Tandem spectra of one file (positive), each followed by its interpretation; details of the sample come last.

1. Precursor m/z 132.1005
58.0647=1.000[C3H8N+ loss of C3H6O2] 77.0382=0.260 59.0711=0.146 53.0365=0.095 51.0227=0.088[C4H3+ loss of C2H11NO2] 107.0450=0.072 79.0470=0.061 81.0324=0.059
117.9348=0.058 130.0704=0.055
ID: The ion is C6H14NO2+. This scan alone may not settle the call. tR 0.5 min.

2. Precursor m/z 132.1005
58.0654=1.000[C3H8N+ loss of C3H6O2] 132.1018=0.596[precursor] 59.0733=0.518 73.0294=0.288[C3H5O2+ loss of C3H9N] 107.0475=0.203 60.0802=0.163[C3H10N+ loss of C3H4O2] 77.0431=0.090 91.0583=0.045
61.0767=0.040 78.0413=0.036
ID: C6H14NO2+; most likely C6H13NO2 as [M+H]+. No structure assigned. tR 0.1 min.
Chance of each structure for C6H13NO2 [M+H]+: Beta-alanine betaine, C[N+](C)(C)CCC(=O)[O-]: 0.55; none of these: 0.45

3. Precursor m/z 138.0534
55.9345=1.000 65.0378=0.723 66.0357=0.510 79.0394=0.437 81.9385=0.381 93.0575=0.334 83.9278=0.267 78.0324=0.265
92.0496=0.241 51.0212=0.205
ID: The ion is C7H8NO2+. This scan alone may not settle the call. Much of the strong signal is not assigned to this ion. tR 0.3 min.

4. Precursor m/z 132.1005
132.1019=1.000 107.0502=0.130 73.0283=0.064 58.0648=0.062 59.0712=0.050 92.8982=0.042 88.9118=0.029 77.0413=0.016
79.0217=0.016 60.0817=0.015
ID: The ion is C6H14NO2+. This scan alone may not settle the call. tR 0.6 min.

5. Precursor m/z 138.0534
55.9336=1.000 65.0377=0.944[C5H5+ loss of C2H3NO2] 78.0327=0.742[C5H4N+ loss of C2H4O2] 66.0466=0.481 52.0310=0.362 81.9382=0.308 79.0422=0.302 51.0236=0.285[C4H3+ loss of C3H5NO2]
92.0486=0.246[C6H6N+ loss of CH2O2] 80.0440=0.237
ID: The ion is C7H8NO2+. Likely class: Pyridines and derivatives. tR 0.1 min.

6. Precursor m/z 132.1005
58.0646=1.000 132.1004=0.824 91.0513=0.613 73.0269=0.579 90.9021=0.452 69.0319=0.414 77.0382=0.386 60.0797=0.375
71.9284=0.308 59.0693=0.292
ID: Best ion formula, uncertain: C6H14NO2+. Much of the strong signal is not assigned to this ion. tR 0.4 min.

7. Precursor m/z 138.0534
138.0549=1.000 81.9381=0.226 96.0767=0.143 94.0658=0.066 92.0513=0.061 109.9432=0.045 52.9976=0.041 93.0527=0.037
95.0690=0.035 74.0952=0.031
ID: Best ion formula, uncertain: C7H8NO2+. tR 0.2 min.

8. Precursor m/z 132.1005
58.0646=1.000[C3H8N+ loss of C3H6O2] 51.0236=0.129[C4H3+ loss of C2H11NO2] 77.0393=0.113 59.0718=0.112 102.9545=0.037 64.0290=0.025 56.0491=0.024
ID: C6H14NO2+; most likely C6H13NO2 as [M+H]+. No structure assigned. tR 0.7 min.
Chance of each structure: Alanine betaine, CC(C(=O)[O-])[N+](C)(C)C as [M+H]+: 0.29; (2-methoxy-2-oxoethyl)-trimethylazanium, COC(=O)C[N+](C)(C)C as [M]+: 0.07; Beta-alanine betaine, C[N+](C)(C)CCC(=O)[O-] as [M+H]+: 0.04; (3-hydroxy-2-oxopropyl)-trimethylazanium, C[N+](C)(C)CC(=O)CO as [M]+: 0.04; none of these: 0.56

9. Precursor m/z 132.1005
132.1018=1.000[precursor] 60.0803=0.549[C3H10N+ loss of C3H4O2] 58.0656=0.474[C3H8N+ loss of C3H6O2] 59.0722=0.435 73.0288=0.103[C3H5O2+ loss of C3H9N] 79.9438=0.092 107.0488=0.052 55.0166=0.046[C3H3O+ loss of C3H11NO]
74.0581=0.043[C3H8NO+ loss of C3H6O] 104.0593=0.039
ID: C6H14NO2+; most likely C6H13NO2 as [M+H]+. No structure assigned. tR 0.1 min.
Chance of each structure for C6H13NO2 [M+H]+: Beta-alanine betaine, C[N+](C)(C)CCC(=O)[O-]: 0.54; none of these: 0.46

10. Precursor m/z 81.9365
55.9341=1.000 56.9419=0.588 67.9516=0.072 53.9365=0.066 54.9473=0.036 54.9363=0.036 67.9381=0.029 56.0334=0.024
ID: Likely inorganic or metal-containing ion. tR 0.5 min.

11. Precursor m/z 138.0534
65.0383=1.000[C5H5+ loss of C2H3NO2] 55.9341=0.983 79.0424=0.795 66.0338=0.713[C4H4N+ loss of C3H4O2] 93.0568=0.649 78.0335=0.572[C5H4N+ loss of C2H4O2] 94.0631=0.570 52.0290=0.466
53.0395=0.449[C4H5+ loss of C3H3NO2] 69.9366=0.345
ID: Tentatively Trigonelline, C[n+]1cccc(C(=O)[O-])c1 (C7H8NO2, [M]+). tR 0.1 min.
Chance of each structure: Trigonelline, C[n+]1cccc(C(=O)[O-])c1 as [M]+: 0.57; Homarine, C[n+]1ccccc1C(=O)[O-] as [M+H]+: 0.08; none of these: 0.35

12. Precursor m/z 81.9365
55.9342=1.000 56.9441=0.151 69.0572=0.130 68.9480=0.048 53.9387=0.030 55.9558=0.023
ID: Likely inorganic or metal-containing ion. tR 0.5 min.

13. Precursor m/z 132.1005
58.0656=1.000[C3H8N+ loss of C3H6O2] 59.0735=0.948 132.1006=0.721[precursor] 60.0796=0.424 73.0274=0.315[C3H5O2+ loss of C3H9N] 107.0493=0.163 79.0531=0.111[C6H7+ loss of 2 H2O + NH3] 81.0296=0.079
117.0600=0.066 77.0395=0.065
ID: C6H14NO2+; most likely C6H13NO2 as [M+H]+. No structure assigned. tR 0.5 min.
Chance of each structure for C6H13NO2 [M+H]+: Beta-alanine betaine, C[N+](C)(C)CCC(=O)[O-]: 0.55; none of these: 0.45

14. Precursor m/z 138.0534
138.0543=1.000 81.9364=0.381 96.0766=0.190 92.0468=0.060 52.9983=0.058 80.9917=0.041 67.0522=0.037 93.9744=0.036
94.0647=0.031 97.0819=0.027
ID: Best ion formula, uncertain: C7H8NO2+. tR 0.3 min.

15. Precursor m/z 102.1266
58.0652=1.000[C3H8N+ loss of C3H8] 102.1270=0.597[precursor] 74.0959=0.354[C4H12N+ loss of C2H4] 60.0799=0.348[C3H10N+ loss of C3H6] 76.9382=0.219 85.0259=0.087 62.9806=0.055
ID: C6H16N+; most likely C6H15N as [M+H]+. No structure assigned. tR 0.4 min.
Chance of each structure for C6H15N [M+H]+: Triethylamine, CCN(CC)CC: 0.21; hexylamine, CCCCCCN: 0.16; methanidyl(3-methylbutyl)azanium, [CH2-][NH2+]CCC(C)C: 0.11; 1,3-Dimethylbutylamine, CC(C)CC(C)N: 0.04; N,N-dimethylbutylamine, CCCCN(C)C: 0.03; none of these: 0.45

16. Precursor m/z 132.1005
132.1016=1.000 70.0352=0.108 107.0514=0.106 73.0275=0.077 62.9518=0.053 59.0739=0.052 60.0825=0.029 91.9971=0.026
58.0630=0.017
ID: The ion is C6H14NO2+. This scan alone may not settle the call. tR 0.4 min.

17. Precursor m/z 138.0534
55.9331=1.000 92.0486=0.500[C6H6N+ loss of CH2O2] 79.0400=0.498 52.0300=0.488 78.0344=0.382[C5H4N+ loss of C2H4O2] 51.0220=0.267[C4H3+ loss of C3H5NO2] 81.9388=0.255 53.0384=0.251[C4H5+ loss of C3H3NO2]
93.0579=0.218 94.0632=0.199[C6H8N+ loss of CO2]
ID: The ion is C7H8NO2+. tR 0.7 min.

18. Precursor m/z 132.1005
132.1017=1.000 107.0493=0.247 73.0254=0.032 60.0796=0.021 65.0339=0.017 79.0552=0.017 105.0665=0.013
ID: The ion is C6H14NO2+. This scan alone may not settle the call. tR 0.3 min.

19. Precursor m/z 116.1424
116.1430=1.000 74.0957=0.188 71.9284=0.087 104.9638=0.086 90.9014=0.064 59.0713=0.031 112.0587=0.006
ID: The ion is C7H18N+. tR 0.4 min.

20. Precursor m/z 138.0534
55.9355=1.000 65.0397=0.734[C5H5+ loss of C2H3NO2] 53.0398=0.541[C4H5+ loss of C3H3NO2] 92.0485=0.440[C6H6N+ loss of CH2O2] 66.0357=0.438 79.0414=0.420 78.0346=0.402[C5H4N+ loss of C2H4O2] 51.0229=0.402[C4H3+ loss of C3H5NO2]
66.0433=0.346 82.0610=0.307
ID: The ion is C7H8NO2+. Likely class: Pyridines and derivatives. tR 0.6 min.

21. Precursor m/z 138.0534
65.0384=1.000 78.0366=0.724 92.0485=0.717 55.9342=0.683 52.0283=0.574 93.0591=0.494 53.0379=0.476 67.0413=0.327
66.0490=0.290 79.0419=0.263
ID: The ion is C7H8NO2+. Much of the strong signal is not assigned to this ion. tR 0.8 min.

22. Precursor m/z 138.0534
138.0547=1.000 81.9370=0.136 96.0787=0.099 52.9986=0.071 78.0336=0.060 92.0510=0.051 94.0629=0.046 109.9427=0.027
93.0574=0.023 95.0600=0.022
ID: The ion is C7H8NO2+. tR 0.8 min.

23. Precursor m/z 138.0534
65.0379=1.000[C5H5+ loss of C2H3NO2] 94.0666=0.662 52.0318=0.605 55.9351=0.592 92.0501=0.562[C6H6N+ loss of CH2O2] 93.0563=0.540 78.0344=0.520[C5H4N+ loss of C2H4O2] 79.0402=0.481
53.0406=0.478 66.0365=0.371
ID: The ion is C7H8NO2+. Likely class: Pyridines and derivatives. This scan alone may not settle the call. tR 0.8 min.

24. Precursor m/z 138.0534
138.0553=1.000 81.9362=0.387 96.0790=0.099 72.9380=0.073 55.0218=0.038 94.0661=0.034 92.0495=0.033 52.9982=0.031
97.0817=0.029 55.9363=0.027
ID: Best ion formula, uncertain: C7H8NO2+. tR 0.6 min.

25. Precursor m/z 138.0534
55.9345=1.000 92.0485=0.806[C6H6N+ loss of CH2O2] 93.0559=0.652 65.0382=0.612[C5H5+ loss of C2H3NO2] 81.9386=0.509 51.0216=0.459[C4H3+ loss of C3H5NO2] 66.0432=0.426 78.0336=0.345[C5H4N+ loss of C2H4O2]
94.0652=0.326[C6H8N+ loss of CO2] 79.0412=0.268
ID: The ion is C7H8NO2+. Likely class: Pyridines and derivatives. tR 0.2 min.

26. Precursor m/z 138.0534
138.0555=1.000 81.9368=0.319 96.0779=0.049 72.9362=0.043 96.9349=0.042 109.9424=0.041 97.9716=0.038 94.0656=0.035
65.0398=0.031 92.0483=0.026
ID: The ion is C7H8NO2+. This scan alone may not settle the call. tR 0.1 min.

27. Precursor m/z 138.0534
55.9344=1.000 65.0384=0.661[C5H5+ loss of C2H3NO2] 78.0349=0.524[C5H4N+ loss of C2H4O2] 92.0508=0.513[C6H6N+ loss of CH2O2] 93.0544=0.337 94.0608=0.291 66.0363=0.276 51.0217=0.268[C4H3+ loss of C3H5NO2]
52.0310=0.215 79.0422=0.180
ID: The ion is C7H8NO2+. Likely class: Pyridines and derivatives. This scan alone may not settle the call. tR 0.2 min.

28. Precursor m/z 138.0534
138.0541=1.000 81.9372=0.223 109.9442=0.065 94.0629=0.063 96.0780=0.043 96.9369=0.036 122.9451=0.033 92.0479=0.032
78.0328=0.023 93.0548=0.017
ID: The ion is C7H8NO2+. This scan alone may not settle the call. tR 0.1 min.

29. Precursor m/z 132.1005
132.1004=1.000[precursor] 59.0729=0.749 58.0652=0.719[C3H8N+ loss of C3H6O2] 60.0802=0.366[C3H10N+ loss of C3H4O2] 73.0260=0.123 61.0826=0.058 91.0528=0.055 116.0675=0.041
107.0467=0.041 104.9808=0.038
ID: The ion is C6H14NO2+. This scan alone may not settle the call. tR 0.4 min.
Chance of each structure: (2-hydroxy-3-oxopropyl)-trimethylazanium, C[N+](C)(C)CC(O)C=O as [M]+: 0.16; Beta-alanine betaine, C[N+](C)(C)CCC(=O)[O-] as [M+H]+: 0.07; none of these: 0.77

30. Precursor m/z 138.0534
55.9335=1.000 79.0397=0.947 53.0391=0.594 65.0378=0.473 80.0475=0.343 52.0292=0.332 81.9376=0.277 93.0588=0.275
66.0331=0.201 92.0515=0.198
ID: The ion is C7H8NO2+. Much of the strong signal is not assigned to this ion. tR 0.7 min.

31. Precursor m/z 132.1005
59.0725=1.000 132.1004=0.927[precursor] 58.0651=0.695[C3H8N+ loss of C3H6O2] 60.0811=0.260[C3H10N+ loss of C3H4O2] 73.0286=0.239[C3H5O2+ loss of C3H9N] 107.0465=0.133 61.0825=0.073 65.0403=0.056
105.0724=0.055 77.0365=0.051
ID: C6H14NO2+; most likely C6H13NO2 as [M+H]+. No structure assigned. tR 0.3 min.
Chance of each structure for C6H13NO2 [M+H]+: Beta-alanine betaine, C[N+](C)(C)CCC(=O)[O-]: 0.55; none of these: 0.45

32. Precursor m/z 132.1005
132.1009=1.000[precursor] 59.0724=0.954 58.0644=0.879[C3H8N+ loss of C3H6O2] 107.0492=0.487 73.0267=0.396[C3H5O2+ loss of C3H9N] 77.0391=0.170 105.0562=0.086 116.0773=0.077
60.0778=0.057 55.0159=0.051
ID: The ion is C6H14NO2+. This scan alone may not settle the call. tR 0.8 min.
Chance of each structure: (2-hydroxy-3-oxopropyl)-trimethylazanium, C[N+](C)(C)CC(O)C=O as [M]+: 0.17; Beta-alanine betaine, C[N+](C)(C)CCC(=O)[O-] as [M+H]+: 0.13; none of these: 0.70

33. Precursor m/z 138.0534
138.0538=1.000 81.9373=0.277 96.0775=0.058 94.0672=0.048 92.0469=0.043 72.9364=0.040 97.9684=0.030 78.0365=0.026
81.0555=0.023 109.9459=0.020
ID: The ion is C7H8NO2+. This scan alone may not settle the call. tR 0.7 min.

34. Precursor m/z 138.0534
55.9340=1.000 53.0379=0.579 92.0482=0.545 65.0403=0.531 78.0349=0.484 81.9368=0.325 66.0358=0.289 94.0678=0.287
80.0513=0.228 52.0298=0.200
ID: The ion is C7H8NO2+. This scan alone may not settle the call. Much of the strong signal is not assigned to this ion. tR 0.7 min.

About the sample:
Organism or sample type: Antarctic bacteria
MS platform: Agilent QTOF
Preparation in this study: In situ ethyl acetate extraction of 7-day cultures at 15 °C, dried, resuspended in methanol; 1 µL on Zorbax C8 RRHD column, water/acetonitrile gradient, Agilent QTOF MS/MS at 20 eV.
Treatment: sodium nitroprusside (SNP)
Medium: SCA
Dataset: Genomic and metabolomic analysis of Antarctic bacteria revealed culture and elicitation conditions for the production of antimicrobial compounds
